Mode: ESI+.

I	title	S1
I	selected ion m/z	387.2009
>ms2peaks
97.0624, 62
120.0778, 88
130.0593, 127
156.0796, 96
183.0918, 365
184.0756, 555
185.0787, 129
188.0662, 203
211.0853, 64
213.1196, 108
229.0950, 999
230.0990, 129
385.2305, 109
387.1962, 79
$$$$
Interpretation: Low-mass fragments fit 156.0796 C11H10N+. Tentative formulas, best first: C20H27N4O4+ 0.13. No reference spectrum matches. Eluted at 345 s.

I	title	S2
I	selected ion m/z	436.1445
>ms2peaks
134.0580, 234
136.0376, 176
150.0542, 509 = C8H8NO2+
151.0357, 183
152.0664, 156
160.0376, 148
168.0638, 169
178.0480, 999
179.0317, 657
182.0416, 330
196.0591, 779 = C9H10NO4+
220.0618, 147
238.0687, 815 = C11H12NO5+
298.0918, 177 = C13H16NO7+
$$$$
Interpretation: C17H26NO12+; most likely C17H25NO12 as [M+H]+. No structure assigned. (p = 0.94). Eluted at 353 s.
Possible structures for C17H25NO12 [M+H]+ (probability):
  CC(=O)NC1C(O)CC(O)(C(=O)O)OC1C(OC(C)=O)C(COC(C)=O)OC(C)=O (0.46)
  CC(=O)NC1C(OC(C)=O)CC(O)(C(=O)O)OC1C(OC(C)=O)C(O)COC(C)=O (0.22)
  CC(=O)NC1C(OC(C)=O)CC(O)(C(=O)O)OC1C(O)C(COC(C)=O)OC(C)=O (0.06)
  other (0.26)

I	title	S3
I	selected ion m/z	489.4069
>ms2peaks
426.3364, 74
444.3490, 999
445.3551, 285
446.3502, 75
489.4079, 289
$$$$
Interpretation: Precursor loses C2H7N to 444.3490. Tentative formulas, best first: C27H57N2O3S+ 0.09. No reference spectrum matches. Eluted at 368 s.

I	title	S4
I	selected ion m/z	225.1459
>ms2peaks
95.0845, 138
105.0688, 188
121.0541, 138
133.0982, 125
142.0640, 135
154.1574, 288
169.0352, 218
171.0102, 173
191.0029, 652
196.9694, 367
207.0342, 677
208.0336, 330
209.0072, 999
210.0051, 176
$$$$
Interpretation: Low-mass fragments fit 105.0688 C8H9+, 95.0845 C7H11+. No confident formula. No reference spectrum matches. Eluted at 374 s.

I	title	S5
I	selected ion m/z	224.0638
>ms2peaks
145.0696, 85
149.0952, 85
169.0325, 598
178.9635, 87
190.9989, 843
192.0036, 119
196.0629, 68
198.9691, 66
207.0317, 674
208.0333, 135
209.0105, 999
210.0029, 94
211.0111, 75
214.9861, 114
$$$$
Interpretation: Reads as metal adduct ion. (p = 0.54). Eluted at 381 s.

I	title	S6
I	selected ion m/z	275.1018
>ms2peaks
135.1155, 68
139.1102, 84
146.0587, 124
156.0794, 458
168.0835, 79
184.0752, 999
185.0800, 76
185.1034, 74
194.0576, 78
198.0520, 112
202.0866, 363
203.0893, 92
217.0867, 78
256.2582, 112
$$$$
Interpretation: Precursor loses C5H7NO3 to 146.0587. Tentative formulas, best first: C14H15N2O4+ 0.79. If right, neutral C14H14N2O4, [M+H]+. If C14H15N2O4+: assigned ions: 202.0866 C12H12NO2+, 184.0752 C12H10NO+, 156.0794 C11H10N+, 146.0587 C9H8NO+. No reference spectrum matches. Eluted at 382 s.

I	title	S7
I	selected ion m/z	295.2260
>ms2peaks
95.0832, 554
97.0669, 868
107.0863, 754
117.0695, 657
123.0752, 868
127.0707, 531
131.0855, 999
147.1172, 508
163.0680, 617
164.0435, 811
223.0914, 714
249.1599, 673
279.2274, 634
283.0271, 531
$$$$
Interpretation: Composition C18H31O3+; not identified further. Eluted at 383 s.

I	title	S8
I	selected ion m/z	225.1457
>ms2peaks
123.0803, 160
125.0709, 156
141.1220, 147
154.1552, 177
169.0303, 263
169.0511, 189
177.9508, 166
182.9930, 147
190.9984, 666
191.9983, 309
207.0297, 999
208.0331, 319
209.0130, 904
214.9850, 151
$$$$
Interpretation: No confident formula. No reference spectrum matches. Eluted at 394 s.

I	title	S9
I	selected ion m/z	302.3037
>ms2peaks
102.0899, 58
106.0852, 95 = C4H12NO2+
112.0452, 13
119.0834, 17
135.1135, 13
165.1250, 13
239.1264, 15
240.2629, 31
258.2487, 13
258.2781, 22 = C16H36NO+
284.2950, 223 = C18H38NO+
285.3022, 30
287.0156, 16
302.3043, 999 = precursor
$$$$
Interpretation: C18H40NO2+; most likely C18H39NO2 as [M+H]+. No structure assigned. (p = 0.77). Eluted at 407 s.
Possible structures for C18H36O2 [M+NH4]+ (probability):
  stearic acid, CCCCCCCCCCCCCCCCCC(=O)O (0.14)
  other (0.86)

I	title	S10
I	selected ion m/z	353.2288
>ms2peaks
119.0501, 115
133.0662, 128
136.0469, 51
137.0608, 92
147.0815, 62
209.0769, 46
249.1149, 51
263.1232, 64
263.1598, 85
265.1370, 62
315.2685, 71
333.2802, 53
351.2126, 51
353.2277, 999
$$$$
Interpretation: No confident formula. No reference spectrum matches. Eluted at 440 s.

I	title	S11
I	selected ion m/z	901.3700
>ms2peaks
155.0683, 103 = C6H12NaO3+
281.0992, 110 = C12H18NaO6+
299.1083, 65 = C12H20NaO7+
344.1863, 73
367.1366, 147
453.1682, 96
454.1753, 76
471.1879, 145
539.2076, 160
557.2262, 90 = C19H41O18+
625.2596, 103
643.2614, 60
711.2817, 99
901.3698, 999 = precursor
$$$$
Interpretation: [M+Na]+ of C40H62O21, probably CC(O)CC(=O)OC(C)CC(=O)OC(C)CC(=O)OC(C)CC(=O)OC(C)CC(=O)OC(C)CC(=O)OC(C)CC(=O)OC(C)CC(=O)OC(C)CC(=O)OC(C)CC(=O)O. This scan alone may not settle the call. (p = 0.71). Eluted at 458 s.
Possible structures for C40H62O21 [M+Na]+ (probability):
  CC(O)CC(=O)OC(C)CC(=O)OC(C)CC(=O)OC(C)CC(=O)OC(C)CC(=O)OC(C)CC(=O)OC(C)CC(=O)OC(C)CC(=O)OC(C)CC(=O)OC(C)CC(=O)O (0.71)
  other (0.29)

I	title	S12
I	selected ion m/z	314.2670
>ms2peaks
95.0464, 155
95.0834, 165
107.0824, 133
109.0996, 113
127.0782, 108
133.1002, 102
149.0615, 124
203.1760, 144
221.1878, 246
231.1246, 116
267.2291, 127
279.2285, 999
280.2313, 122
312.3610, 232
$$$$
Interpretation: Precursor loses H2O + NH3 to 279.2285. No confident formula. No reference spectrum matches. Eluted at 489 s.

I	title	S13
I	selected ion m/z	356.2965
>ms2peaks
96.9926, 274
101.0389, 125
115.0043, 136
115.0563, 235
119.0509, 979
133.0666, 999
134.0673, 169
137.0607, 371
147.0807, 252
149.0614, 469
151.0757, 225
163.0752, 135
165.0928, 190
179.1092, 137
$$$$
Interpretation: Low-mass fragments fit 151.0757 C9H11O2+, 101.0389 C8H5+. No confident formula. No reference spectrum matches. Eluted at 503 s.

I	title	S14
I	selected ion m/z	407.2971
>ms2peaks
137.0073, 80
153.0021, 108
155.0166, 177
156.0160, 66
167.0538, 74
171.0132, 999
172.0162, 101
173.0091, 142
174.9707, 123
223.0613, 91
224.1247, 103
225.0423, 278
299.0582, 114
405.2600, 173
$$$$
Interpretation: Reads as siloxane background ion. This scan alone may not settle the call. (p = 0.93). Eluted at 506 s.

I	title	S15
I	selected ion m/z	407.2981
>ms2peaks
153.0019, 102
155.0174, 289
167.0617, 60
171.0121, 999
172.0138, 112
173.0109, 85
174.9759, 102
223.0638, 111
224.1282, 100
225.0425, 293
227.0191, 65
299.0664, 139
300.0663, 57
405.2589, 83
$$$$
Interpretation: Reads as siloxane background ion. This scan alone may not settle the call. (p = 0.93). Eluted at 509 s.

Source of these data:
MS platform: maXis
Study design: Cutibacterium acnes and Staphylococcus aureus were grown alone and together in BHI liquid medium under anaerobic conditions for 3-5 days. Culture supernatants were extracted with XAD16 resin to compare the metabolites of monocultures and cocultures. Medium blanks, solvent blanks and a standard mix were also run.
Run details: run type: blank; method: C18 reversed phase, ESI positive, maXis Q-TOF
Data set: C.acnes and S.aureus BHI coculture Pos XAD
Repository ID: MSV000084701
